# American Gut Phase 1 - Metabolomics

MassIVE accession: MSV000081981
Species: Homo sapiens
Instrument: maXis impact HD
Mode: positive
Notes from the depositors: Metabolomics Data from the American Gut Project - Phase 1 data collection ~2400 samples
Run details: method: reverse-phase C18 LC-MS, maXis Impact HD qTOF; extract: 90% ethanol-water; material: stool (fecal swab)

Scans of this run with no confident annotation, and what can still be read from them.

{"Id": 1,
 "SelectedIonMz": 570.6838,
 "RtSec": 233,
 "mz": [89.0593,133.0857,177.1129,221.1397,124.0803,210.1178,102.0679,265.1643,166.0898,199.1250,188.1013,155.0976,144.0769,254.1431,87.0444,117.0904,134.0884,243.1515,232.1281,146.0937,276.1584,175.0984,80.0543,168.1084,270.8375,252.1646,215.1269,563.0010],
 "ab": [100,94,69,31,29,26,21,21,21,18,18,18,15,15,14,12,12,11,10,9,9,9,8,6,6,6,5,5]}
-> Fragments with one fitting formula: 89.0593 C4H9O2+, 87.0444 C4H7O2+. Possible markers: 89.0593 (polyethylene glycol unit). No confident formula. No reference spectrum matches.

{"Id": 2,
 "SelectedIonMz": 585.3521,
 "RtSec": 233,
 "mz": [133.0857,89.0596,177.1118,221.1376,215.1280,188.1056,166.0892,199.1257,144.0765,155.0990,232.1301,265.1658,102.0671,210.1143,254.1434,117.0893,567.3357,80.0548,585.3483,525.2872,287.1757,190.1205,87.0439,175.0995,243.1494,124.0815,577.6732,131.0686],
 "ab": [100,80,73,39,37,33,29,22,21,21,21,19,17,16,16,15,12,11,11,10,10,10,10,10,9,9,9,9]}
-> Likely formula C27H52O13 ([M+H]+, ion C27H53O13+). This scan alone may not settle the call. Estimated probability 0.73.
Fragment ions: m/z 87.0439 C4H7O2+; m/z 89.0596 C4H9O2+; m/z 215.1280 C11H19O4+; m/z 221.1376 C10H21O5+; m/z 525.2872 C24H45O12+ (loss of C3H8O); m/z 567.3357 C27H51O12+ (loss of H2O); m/z 585.3483 precursor
Candidates for C27H52O13 [M+H]+, with the chance of each: O=C(O)CCCCCCCC(=O)OCCOCCOCCOCCOCCOCCOCCOCCOCCO (in silico) (0.07); C#CCOCCOCCOCCOCCOCCOCCOCCOCCOCCOCCOCCOCCO (0.05); none of these (0.88)

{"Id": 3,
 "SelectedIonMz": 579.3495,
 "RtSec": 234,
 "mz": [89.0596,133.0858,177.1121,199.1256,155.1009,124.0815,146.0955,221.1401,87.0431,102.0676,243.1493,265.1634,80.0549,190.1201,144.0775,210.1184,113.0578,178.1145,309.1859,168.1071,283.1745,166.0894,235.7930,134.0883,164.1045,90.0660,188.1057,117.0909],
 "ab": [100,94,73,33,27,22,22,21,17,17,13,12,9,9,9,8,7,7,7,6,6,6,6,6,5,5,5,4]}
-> Tentative composition C32H51O9+. This scan alone may not settle the call. Estimated probability 0.85.
Fragment ions: m/z 87.0431 C4H7O2+; m/z 117.0909 C6H13O2+; m/z 265.1634 C12H25O6+; m/z 283.1745 C12H27O7+; m/z 309.1859 C21H25O2+

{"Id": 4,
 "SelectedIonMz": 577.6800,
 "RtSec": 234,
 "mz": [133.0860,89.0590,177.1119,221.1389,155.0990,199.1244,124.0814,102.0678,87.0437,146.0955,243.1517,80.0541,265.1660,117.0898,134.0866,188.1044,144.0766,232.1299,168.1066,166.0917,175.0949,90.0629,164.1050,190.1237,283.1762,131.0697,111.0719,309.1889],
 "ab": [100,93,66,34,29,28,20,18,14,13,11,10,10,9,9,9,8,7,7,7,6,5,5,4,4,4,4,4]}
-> Fragments with one fitting formula: 146.0955 C10H12N+, 89.0590 C4H9O2+, 87.0437 C4H7O2+. Possible markers: 89.0590 (polyethylene glycol unit). No confident formula. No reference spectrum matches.

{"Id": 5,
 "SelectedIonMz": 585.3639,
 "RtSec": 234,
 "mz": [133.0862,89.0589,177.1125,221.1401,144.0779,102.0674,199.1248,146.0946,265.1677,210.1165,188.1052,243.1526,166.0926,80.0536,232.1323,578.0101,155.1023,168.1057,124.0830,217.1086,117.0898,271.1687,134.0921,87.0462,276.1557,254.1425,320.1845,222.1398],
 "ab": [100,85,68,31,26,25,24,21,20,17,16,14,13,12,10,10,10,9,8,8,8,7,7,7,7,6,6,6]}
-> Fragments with one fitting formula: 89.0589 C4H9O2+. Possible markers: 89.0589 (polyethylene glycol unit). No confident formula. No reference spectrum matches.

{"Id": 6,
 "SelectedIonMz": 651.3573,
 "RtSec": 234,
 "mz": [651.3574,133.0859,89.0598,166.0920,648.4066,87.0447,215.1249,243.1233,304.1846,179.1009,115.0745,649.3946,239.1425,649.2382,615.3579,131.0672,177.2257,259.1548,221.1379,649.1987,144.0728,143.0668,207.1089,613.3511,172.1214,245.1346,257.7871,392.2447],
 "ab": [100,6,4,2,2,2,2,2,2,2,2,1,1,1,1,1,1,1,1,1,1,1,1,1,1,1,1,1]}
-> Tentative composition C29H56NaO14+. Another ion of the same compound would help confirm this.

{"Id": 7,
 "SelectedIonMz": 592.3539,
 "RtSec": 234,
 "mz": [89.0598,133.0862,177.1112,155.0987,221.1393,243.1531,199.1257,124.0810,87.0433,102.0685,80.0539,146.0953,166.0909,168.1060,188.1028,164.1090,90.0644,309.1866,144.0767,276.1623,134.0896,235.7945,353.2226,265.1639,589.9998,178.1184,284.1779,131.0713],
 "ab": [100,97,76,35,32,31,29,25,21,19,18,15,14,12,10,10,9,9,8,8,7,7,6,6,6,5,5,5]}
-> Fragments with one fitting formula: 146.0953 C10H12N+, 89.0598 C4H9O2+, 87.0433 C4H7O2+. Possible markers: 89.0598 (polyethylene glycol unit). No confident formula. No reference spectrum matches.

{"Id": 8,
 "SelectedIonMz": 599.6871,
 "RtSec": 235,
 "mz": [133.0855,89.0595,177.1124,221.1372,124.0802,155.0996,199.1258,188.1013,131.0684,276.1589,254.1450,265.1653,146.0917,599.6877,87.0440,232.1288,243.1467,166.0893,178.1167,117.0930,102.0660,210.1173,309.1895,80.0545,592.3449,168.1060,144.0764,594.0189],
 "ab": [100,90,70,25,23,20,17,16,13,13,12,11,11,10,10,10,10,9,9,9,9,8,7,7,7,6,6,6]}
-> Fragments with one fitting formula: 146.0917 C5H12N3O2+, 89.0595 C4H9O2+, 87.0440 C4H7O2+. Possible markers: 89.0595 (polyethylene glycol unit). No confident formula. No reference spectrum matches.

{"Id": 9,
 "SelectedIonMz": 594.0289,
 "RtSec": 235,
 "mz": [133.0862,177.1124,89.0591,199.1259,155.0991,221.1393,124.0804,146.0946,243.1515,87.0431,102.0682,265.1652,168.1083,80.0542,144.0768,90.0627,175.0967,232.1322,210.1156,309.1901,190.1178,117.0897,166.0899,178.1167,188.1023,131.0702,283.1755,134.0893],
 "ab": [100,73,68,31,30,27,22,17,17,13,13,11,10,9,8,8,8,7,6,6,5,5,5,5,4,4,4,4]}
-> Tentative composition C25H20BrF3N3O4S+. Another ion of the same compound would help confirm this.

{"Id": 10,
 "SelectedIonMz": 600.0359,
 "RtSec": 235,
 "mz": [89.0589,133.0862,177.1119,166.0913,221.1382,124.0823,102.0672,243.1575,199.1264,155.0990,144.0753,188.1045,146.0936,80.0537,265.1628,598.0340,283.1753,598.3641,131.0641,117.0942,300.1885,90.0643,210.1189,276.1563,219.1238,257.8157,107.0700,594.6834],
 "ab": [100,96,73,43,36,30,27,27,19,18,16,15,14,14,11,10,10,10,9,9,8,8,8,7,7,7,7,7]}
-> Fragments with one fitting formula: 107.0700 C4H11O3+, 89.0589 C4H9O2+. Possible markers: 89.0589 (polyethylene glycol unit). No confident formula. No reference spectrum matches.

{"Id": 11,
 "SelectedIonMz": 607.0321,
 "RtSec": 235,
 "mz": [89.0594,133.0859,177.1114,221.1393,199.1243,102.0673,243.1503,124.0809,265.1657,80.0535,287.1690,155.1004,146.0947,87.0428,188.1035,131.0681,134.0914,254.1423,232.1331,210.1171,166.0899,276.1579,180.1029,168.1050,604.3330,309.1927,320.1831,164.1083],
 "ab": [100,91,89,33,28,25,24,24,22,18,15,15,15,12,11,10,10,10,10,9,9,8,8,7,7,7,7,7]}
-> Fragments with one fitting formula: 89.0594 C4H9O2+. Possible markers: 89.0594 (polyethylene glycol unit). No confident formula. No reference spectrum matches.

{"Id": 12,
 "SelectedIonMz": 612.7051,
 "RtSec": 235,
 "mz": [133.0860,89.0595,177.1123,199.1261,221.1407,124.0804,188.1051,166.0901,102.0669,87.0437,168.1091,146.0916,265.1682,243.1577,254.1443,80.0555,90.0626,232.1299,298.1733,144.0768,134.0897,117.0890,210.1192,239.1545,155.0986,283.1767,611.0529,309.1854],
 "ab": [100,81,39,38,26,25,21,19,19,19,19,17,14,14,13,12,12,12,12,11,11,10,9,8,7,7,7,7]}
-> Fragments with one fitting formula: 146.0916 C5H12N3O2+, 89.0595 C4H9O2+, 87.0437 C4H7O2+. Possible markers: 89.0595 (polyethylene glycol unit). No confident formula. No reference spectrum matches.

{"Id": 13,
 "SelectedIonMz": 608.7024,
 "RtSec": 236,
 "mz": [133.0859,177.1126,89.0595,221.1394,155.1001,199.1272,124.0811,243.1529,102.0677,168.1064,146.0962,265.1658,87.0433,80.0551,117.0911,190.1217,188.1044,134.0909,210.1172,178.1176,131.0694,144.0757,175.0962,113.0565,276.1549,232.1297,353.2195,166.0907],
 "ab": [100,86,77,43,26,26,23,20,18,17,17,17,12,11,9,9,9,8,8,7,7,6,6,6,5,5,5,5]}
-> Fragments with one fitting formula: 146.0962 C10H12N+, 144.0757 C5H10N3O2+, 117.0911 C6H13O2+, 89.0595 C4H9O2+, 87.0433 C4H7O2+. Possible markers: 89.0595 (polyethylene glycol unit). No confident formula. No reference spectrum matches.

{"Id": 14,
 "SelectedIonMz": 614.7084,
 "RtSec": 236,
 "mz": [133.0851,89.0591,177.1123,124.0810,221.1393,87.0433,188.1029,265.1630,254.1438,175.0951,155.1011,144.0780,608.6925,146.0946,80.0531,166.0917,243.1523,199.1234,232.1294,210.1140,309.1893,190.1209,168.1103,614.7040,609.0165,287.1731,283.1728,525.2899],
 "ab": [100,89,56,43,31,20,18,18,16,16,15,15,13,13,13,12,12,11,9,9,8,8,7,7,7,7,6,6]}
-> Fragments with one fitting formula: 89.0591 C4H9O2+, 87.0433 C4H7O2+. Possible markers: 89.0591 (polyethylene glycol unit). No confident formula. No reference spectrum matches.

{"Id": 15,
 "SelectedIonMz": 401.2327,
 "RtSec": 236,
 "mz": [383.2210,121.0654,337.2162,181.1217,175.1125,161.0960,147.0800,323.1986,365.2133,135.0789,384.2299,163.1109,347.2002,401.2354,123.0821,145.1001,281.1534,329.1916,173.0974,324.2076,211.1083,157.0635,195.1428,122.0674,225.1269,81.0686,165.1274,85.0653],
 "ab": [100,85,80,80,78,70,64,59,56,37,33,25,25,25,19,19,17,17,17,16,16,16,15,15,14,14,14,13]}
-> Likely formula C24H32O5 ([M+H]+, ion C24H33O5+). Class: Steroids and steroid derivatives. Estimated probability 0.83.
Fragment ions: m/z 85.0653 C5H9O+; m/z 121.0654 C8H9O+; m/z 145.1001 C11H13+; m/z 147.0800 C10H11O+; m/z 157.0635 C11H9O+; m/z 161.0960 C11H13O+; m/z 163.1109 C11H15O+; m/z 165.1274 C11H17O+; m/z 181.1217 C11H17O2+; m/z 225.1269 C16H17O+ (loss of C8H16O4); m/z 281.1534 C19H21O2+ (loss of C5H12O3); m/z 323.1986 C22H27O2+ (loss of C2H6O3); m/z 324.2076 C22H28O2+•; m/z 337.2162 C23H29O2+ (loss of CH2O2 + H2O); m/z 347.2002 C24H27O2+ (loss of 3 H2O); m/z 383.2210 C24H31O4+ (loss of H2O); m/z 384.2299 C24H32O4+•; m/z 401.2354 precursor
Candidates for C24H32O5 [M+H]+, with the chance of each: LucidoneB, CC(=O)C1CC(=O)C2(C)C3=C(C(=O)CC12C)C1(C)CCC(=O)C(C)(C)C1CC3O (0.21); CC(CCC(=O)O)C1CCC2C3C(=O)C=C4CC(=O)CCC4(C)C3CC(=O)C12C (0.09); Lucidone H, CC(=O)C1CC(O)C2(C)C3=C(C(=O)CC12C)C1(C)CCC(=O)C(C)(C)C1CC3=O (0.06); 3,7,12-Trioxochol-4-en-24-oic Acid, CC(CCC(=O)O)C1CCC2C3C(=O)CC4=CC(=O)CCC4(C)C3CC(=O)C12C (0.05); none of these (0.59)

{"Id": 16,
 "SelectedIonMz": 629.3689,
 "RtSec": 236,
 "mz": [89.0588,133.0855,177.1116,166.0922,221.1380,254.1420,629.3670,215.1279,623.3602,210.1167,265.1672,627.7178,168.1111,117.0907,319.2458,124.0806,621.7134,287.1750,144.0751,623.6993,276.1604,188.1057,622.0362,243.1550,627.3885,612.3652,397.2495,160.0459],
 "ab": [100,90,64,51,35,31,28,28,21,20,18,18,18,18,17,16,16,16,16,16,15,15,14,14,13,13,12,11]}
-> Tentative composition C29H57O14+.

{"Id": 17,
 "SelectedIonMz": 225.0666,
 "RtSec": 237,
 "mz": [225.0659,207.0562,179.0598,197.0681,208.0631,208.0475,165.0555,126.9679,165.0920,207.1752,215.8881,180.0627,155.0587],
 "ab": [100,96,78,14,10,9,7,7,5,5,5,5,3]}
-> [M+H]+ of C13H8N2O2, probably phenazine-1-carboxylic acid, O=C(O)c1cccc2nc3ccccc3nc12. Class: Diazanaphthalenes. This scan alone may not settle the call. Estimated probability 0.88.
Fragment ions: m/z 179.0598 C12H7N2+ (loss of CH2O2); m/z 207.0562 C13H7N2O+ (loss of H2O); m/z 208.0631 C13H8N2O+•; m/z 225.0659 precursor
Candidates for C13H8N2O2 [M+H]+, with the chance of each: phenazine-1-carboxylic acid, O=C(O)c1cccc2nc3ccccc3nc12 (0.88); none of these (0.12)

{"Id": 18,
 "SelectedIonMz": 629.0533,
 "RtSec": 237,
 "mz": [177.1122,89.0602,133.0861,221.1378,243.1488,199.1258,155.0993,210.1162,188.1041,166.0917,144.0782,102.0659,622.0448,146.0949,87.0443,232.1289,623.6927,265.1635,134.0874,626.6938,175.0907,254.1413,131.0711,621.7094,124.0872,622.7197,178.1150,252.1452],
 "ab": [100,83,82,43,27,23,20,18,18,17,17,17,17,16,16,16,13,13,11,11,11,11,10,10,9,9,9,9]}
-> Fragments with one fitting formula: 89.0602 C4H9O2+, 87.0443 C4H7O2+. Possible markers: 89.0602 (polyethylene glycol unit). No confident formula. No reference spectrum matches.

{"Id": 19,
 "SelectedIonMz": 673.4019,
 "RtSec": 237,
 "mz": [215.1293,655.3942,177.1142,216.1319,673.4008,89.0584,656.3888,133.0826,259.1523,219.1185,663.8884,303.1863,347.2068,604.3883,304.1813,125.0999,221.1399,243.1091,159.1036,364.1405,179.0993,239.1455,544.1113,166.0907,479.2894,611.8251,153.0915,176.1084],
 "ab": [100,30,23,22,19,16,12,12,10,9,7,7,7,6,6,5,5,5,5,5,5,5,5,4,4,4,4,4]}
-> Tentative composition C31H61O15+. This scan alone may not settle the call.
